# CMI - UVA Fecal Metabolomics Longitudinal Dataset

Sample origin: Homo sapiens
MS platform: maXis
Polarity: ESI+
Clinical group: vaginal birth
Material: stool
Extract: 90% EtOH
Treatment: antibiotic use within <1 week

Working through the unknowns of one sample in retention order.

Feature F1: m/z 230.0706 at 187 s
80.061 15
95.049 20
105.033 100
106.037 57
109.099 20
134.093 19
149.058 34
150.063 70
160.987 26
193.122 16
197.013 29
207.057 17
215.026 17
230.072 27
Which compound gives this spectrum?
Formula: undetermined. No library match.

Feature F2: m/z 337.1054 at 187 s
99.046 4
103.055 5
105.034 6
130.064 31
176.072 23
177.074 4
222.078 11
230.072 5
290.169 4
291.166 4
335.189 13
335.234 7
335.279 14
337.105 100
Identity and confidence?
Ion formula probably C18H18NaO5+. This scan alone may not settle the call.

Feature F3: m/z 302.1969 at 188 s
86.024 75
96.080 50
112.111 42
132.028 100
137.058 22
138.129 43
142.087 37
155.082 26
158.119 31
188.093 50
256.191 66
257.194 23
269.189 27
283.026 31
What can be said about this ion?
Ion C15H28NO5+, likely [M+H]+ of C15H27NO5; structure open.

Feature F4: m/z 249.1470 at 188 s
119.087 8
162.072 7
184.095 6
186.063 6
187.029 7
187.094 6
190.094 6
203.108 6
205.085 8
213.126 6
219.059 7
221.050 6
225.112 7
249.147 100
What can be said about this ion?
Ion formula probably C15H21O3+. This scan alone may not settle the call.

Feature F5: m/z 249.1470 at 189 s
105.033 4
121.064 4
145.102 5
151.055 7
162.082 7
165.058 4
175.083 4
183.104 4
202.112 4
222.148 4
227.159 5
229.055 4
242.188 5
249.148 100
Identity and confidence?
Ion formula probably C15H21O3+. This scan alone may not settle the call.

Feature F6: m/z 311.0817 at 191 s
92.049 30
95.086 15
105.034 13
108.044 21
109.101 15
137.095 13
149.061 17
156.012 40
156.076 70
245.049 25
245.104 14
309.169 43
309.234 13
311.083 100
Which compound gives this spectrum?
Small ions: 156.076 C6H10N3O2+, 109.101 C8H13+, 108.044 C6H6NO+, 95.086 C7H11+, 92.049 C6H6N+. Formula: undetermined. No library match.

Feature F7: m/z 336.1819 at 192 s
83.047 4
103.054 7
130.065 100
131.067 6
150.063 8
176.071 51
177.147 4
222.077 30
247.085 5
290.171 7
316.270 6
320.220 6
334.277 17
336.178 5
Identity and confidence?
Ion C18H26NO5+, likely [M+H]+ of C18H25NO5; structure open. (p = 0.77).
Fragment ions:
m/z 103.054 C8H7+
m/z 130.065 C9H8N+
m/z 176.071 C10H10NO2+
m/z 336.178 precursor
Ranked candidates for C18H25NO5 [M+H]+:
CCCCCC(=O)CC(NC(Cc1ccccc1)C(=O)O)C(=O)O (in silico), p=0.13
other, p=0.87

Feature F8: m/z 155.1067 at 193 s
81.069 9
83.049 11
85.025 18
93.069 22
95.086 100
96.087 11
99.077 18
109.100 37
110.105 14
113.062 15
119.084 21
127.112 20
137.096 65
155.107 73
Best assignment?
Ion C9H15O2+, likely [M+H]+ of C9H14O2; structure open. This scan alone may not settle the call. (p = 0.92).
Fragment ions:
m/z 81.069 C6H9+
m/z 83.049 C5H7O+
m/z 93.069 C7H9+
m/z 95.086 C7H11+
m/z 109.100 C8H13+
m/z 127.112 C8H15O+
m/z 137.096 C9H13O+
m/z 155.107 precursor
Ranked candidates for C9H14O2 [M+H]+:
Octahydrocoumarin, trans-(-)-, O=C1CCC2CCCCC2O1, p=0.30
5-pent-1-enyloxolan-2-one, CCCC=CC1CCC(=O)O1, p=0.16
5-(3-methylbut-1-enyl)oxolan-2-one, CC(C)C=CC1CCC(=O)O1, p=0.04
5-(2,2-dimethylcyclopropyl)oxolan-2-one, CC1(C)CC1C1CCC(=O)O1, p=0.03
other, p=0.47

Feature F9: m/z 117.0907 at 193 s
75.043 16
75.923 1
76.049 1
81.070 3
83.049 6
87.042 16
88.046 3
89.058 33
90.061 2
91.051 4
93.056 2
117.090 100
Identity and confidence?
Ion formula C6H13O2+; adduct and structure open. This scan alone may not settle the call.

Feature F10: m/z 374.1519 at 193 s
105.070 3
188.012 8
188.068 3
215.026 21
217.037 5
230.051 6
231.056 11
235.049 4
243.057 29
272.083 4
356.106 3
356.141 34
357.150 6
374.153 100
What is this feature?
[M+H]+ of C19H20FN3O4; a weak lead is N-acetylciprofloxacin, CC(=O)N1CCN(c2cc3c(cc2F)c(=O)c(C(=O)O)cn3C2CC2)CC1 or something close to it. Class: Quinolines and derivatives. (p = 0.51).
Fragment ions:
m/z 217.037 C11H7NO4+•
m/z 231.056 C12H8FN2O2+
m/z 243.057 C13H8FN2O2+
m/z 356.141 C19H19FN3O3+
m/z 374.153 precursor
Ranked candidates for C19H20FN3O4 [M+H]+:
N-acetylciprofloxacin, CC(=O)N1CCN(c2cc3c(cc2F)c(=O)c(C(=O)O)cn3C2CC2)CC1, p=0.39
other, p=0.61

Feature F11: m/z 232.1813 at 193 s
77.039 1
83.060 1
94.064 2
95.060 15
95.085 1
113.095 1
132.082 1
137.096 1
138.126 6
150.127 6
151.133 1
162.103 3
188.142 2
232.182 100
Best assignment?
Ion C14H22N3+, likely [M+H]+ of C14H21N3; structure open. (p = 0.83).
Fragment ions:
m/z 94.064 C6H8N+
m/z 95.060 C5H7N2+
m/z 95.085 C7H11+
m/z 138.126 C9H16N+
m/z 150.127 C10H16N+
m/z 188.142 C13H18N+
m/z 232.182 precursor

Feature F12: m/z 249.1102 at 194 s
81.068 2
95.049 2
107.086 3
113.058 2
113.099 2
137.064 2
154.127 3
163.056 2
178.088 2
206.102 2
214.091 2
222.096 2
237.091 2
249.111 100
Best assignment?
Ion formula probably C12H18NaO4+. This scan alone may not settle the call.

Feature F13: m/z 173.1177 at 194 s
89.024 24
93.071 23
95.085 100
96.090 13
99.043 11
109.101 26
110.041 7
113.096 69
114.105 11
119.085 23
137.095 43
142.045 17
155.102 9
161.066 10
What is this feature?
Ion C9H17O3+, likely [M+H]+ of C9H16O3; structure open. (p = 0.88).
Fragment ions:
m/z 89.024 C3H5O3+
m/z 95.085 C7H11+
m/z 99.043 C5H7O2+
m/z 109.101 C8H13+
m/z 113.096 C7H13O+
m/z 119.085 C9H11+
m/z 137.095 C9H13O+
Ranked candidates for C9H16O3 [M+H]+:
Prelactone B, CC(C)C1OC(=O)CC(O)C1C, p=0.14
other, p=0.86

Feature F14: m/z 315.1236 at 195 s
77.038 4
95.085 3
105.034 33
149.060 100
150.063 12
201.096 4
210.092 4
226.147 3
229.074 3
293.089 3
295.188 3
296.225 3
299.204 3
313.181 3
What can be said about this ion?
[M+H]+ of C18H18O5, probably Diethylene glycol dibenzoate, O=C(OCCOCCOC(=O)c1ccccc1)c1ccccc1. This scan alone may not settle the call. (p = 0.87).
Fragment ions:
m/z 105.034 C7H5O+ benzoyl
m/z 149.060 C9H9O2+ (piece *CCOC(=O)c1ccccc1)
Ranked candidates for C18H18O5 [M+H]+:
Diethylene glycol dibenzoate, O=C(OCCOCCOC(=O)c1ccccc1)c1ccccc1, p=0.87
other, p=0.13

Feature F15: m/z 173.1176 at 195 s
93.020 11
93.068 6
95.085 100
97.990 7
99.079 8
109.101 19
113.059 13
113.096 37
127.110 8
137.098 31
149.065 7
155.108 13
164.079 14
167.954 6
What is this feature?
Ion C9H17O3+, likely [M+H]+ of C9H16O3; structure open. (p = 0.86).
Fragment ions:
m/z 95.085 C7H11+
m/z 109.101 C8H13+
m/z 113.059 C6H9O2+
m/z 113.096 C7H13O+
m/z 127.110 C8H15O+
Ranked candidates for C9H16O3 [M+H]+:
Prelactone B, CC(C)C1OC(=O)CC(O)C1C, p=0.06
5-hydroxy-4-methyl-6-propan-2-yloxan-2-one, CC(C)C1OC(=O)CC(C)C1O, p=0.04
other, p=0.90
